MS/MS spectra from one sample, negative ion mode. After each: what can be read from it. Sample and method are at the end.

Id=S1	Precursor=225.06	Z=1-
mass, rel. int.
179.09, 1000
Ion formula probably C7H13O8-. A better scan would help confirm this. RT 16.0 min. Collision energy 35.

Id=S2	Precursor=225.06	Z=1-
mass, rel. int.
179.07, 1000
Ion formula probably C7H13O8-. A better scan would help confirm this. RT 16.0 min. Collision energy 35.

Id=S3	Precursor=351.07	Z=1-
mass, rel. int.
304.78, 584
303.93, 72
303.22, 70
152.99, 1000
Reads as inorganic or metal-containing ion. Estimated probability 0.65. RT 15.8 min. Collision energy 35.

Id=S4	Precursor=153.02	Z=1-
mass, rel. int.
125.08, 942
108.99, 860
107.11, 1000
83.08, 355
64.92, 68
Ion formula probably C7H5O4-. RT 15.9 min. Collision energy 35.

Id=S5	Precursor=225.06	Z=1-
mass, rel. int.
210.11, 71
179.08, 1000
Ion formula probably C7H13O8-. A better scan would help confirm this. RT 15.9 min. Collision energy 35.

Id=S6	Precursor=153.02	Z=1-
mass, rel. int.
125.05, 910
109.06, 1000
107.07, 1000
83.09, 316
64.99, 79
Ion formula probably C7H5O4-. RT 15.8 min. Collision energy 35.

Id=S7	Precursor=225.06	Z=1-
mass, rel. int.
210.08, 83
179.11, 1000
Ion formula probably C7H13O8-. A better scan would help confirm this. RT 15.9 min. Collision energy 35.

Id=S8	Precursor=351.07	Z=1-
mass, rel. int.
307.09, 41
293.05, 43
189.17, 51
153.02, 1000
Ion formula probably C16H15O9-. RT 15.9 min. Collision energy 35.

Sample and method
Listed for the study as a whole: Jatropha curcas, blank sample
MS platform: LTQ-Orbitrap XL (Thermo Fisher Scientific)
Sample metadata: dev stage: stage 1 (female flower-buds); tissue: fruit; organism: Jatropha curcas
Dataset: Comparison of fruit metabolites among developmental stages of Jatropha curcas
